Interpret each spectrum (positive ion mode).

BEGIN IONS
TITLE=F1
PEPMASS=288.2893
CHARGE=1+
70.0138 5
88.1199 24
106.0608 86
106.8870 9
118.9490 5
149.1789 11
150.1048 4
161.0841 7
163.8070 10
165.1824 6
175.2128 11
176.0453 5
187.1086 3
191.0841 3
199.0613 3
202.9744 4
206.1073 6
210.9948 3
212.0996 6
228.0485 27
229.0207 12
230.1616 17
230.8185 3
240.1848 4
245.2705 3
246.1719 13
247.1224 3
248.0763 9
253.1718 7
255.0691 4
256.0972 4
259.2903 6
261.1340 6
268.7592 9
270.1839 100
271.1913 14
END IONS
Ion formula probably C17H38NO2+. Some main peaks are unassigned, so the spectrum may be mixed. Observed at 8.4 min.

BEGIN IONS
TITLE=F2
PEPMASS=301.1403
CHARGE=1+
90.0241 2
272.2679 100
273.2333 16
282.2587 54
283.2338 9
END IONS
Ion formula probably C16H22NaO4+. Some main peaks are unassigned, so the spectrum may be mixed. Observed at 8.5 min.

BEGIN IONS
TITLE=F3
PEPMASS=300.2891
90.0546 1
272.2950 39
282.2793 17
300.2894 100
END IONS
Likely formula C18H37NO2 ([M+H]+, ion C18H38NO2+). Observed at 8.6 min.
Fragment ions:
- 272.2950 = C17H38NO+ (CO lost)
- 282.2793 = C18H36NO+ (H2O lost)
- 300.2894 = C18H38NO2+ (precursor)

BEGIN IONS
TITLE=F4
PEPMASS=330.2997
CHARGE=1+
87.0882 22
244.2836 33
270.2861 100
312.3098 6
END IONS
Ion formula probably C19H40NO3+. A better scan would help confirm this. Some main peaks are unassigned, so the spectrum may be mixed. Observed at 8.7 min.

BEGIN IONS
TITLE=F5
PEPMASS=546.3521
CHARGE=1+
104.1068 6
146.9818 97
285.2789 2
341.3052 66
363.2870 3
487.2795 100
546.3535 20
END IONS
Likely the lipid LPC 18:0 (C26H54NO7P, [M+Na]+). Observed at 8.7 min.
Fragment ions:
- 104.1068 = C5H14NO+
- 146.9818 = C2H5NaO4P+
- 341.3052 = C21H41O3+
- 487.2795 = C23H45NaO7P+ (C3H9N lost)
- 546.3535 = C26H54NNaO7P+ (precursor)

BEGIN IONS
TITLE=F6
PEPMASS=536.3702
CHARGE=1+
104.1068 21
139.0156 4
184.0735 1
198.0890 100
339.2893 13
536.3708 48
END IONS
Likely the lipid LPC 19:1 or its isomer PC O-19:1 (C27H54NO7P, [M+H]+). Observed at 8.7 min.
Fragment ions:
- 104.1068 = C5H14NO+
- 198.0890 = C6H17NO4P+
- 339.2893 = C21H39O3+
- 536.3708 = C27H55NO7P+ (precursor)

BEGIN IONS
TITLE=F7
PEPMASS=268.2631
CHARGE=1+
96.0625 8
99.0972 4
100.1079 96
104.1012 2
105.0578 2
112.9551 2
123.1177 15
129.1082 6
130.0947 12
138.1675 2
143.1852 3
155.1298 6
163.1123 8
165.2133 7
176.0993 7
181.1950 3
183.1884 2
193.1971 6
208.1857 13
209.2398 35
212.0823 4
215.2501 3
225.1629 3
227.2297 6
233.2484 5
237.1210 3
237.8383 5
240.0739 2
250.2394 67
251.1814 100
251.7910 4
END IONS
Ion formula probably C17H34NO+. A better scan would help confirm this. Some main peaks are unassigned, so the spectrum may be mixed. Observed at 8.8 min.

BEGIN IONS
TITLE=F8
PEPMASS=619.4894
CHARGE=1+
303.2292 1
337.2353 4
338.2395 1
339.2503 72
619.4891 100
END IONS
Ion formula probably C36H68NaO6+. Observed at 8.9 min.
Fragment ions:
- 339.2503 = C18H36NaO4+
- 619.4891 = C36H68NaO6+ (precursor)

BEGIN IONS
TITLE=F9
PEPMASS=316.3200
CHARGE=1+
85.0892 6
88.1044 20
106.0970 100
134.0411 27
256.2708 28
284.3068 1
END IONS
Ion formula probably C19H42NO2+. Observed at 8.9 min.

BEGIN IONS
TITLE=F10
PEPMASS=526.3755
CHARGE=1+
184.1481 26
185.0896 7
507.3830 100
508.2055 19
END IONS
Ion formula C26H55NO7P+; adduct and structure open. The selected precursor is its M+2 isotope peak. Observed at 9.0 min.

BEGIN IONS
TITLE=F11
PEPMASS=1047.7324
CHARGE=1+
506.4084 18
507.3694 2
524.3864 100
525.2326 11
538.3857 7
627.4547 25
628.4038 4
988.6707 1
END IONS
Ion formula C52H109N2O14P2+; adduct and structure open. A better scan would help confirm this. Some main peaks are unassigned, so the spectrum may be mixed. Observed at 9.0 min.

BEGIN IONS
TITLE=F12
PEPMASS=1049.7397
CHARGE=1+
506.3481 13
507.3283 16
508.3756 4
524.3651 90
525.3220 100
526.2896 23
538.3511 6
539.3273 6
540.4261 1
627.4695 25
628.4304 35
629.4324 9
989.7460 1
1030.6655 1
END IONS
Ion formula probably C52H109N2O14P2+. The selected precursor is its M+2 isotope peak. Observed at 9.0 min.

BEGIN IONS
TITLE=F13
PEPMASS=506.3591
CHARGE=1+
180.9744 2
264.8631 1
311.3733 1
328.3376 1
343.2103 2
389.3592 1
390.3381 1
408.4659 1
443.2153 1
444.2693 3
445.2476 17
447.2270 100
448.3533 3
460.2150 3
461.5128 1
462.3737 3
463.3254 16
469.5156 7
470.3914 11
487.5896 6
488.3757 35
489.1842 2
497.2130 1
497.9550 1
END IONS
Ion formula C26H53NO6P+; adduct and structure open. A better scan would help confirm this. Some main peaks are unassigned, so the spectrum may be mixed. Observed at 9.2 min.

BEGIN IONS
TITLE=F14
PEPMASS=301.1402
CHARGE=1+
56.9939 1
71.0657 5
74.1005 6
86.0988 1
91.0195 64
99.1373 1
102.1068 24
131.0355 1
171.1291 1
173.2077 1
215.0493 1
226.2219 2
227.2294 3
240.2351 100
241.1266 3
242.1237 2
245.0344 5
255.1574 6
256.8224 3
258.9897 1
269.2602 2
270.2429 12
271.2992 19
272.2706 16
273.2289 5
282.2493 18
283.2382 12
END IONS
Ion formula probably C16H22NaO4+. A better scan would help confirm this. Some main peaks are unassigned, so the spectrum may be mixed. Observed at 9.3 min.

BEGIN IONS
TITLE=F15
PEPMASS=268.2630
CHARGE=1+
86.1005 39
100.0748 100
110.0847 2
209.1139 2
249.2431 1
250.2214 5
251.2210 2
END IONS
Ion formula probably C17H34NO+. Observed at 9.3 min.
Fragment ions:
- 100.0748 = C5H10NO+

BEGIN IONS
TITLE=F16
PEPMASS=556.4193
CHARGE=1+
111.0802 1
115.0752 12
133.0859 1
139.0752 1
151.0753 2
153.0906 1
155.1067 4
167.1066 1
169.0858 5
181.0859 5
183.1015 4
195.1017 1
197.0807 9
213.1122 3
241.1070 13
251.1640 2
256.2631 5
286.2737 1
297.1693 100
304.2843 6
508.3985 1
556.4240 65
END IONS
Formula candidates: C31H58NO7+ (100% of fragment height). Under C31H58NO7+: fragment formulas: 304.2843 C17H38NO3+, 297.1693 C16H25O5+, 256.2631 C16H34NO+, 241.1070 C12H17O5+, 197.0807 C10H13O4+, 183.1015 C10H15O3+, 181.0859 C10H13O3+, 169.0858 C9H13O3+, 155.1067 C9H15O2+, 115.0752 C6H11O2+. Observed at 9.3 min.

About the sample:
Organism or sample type: Homo sapiens
Preparation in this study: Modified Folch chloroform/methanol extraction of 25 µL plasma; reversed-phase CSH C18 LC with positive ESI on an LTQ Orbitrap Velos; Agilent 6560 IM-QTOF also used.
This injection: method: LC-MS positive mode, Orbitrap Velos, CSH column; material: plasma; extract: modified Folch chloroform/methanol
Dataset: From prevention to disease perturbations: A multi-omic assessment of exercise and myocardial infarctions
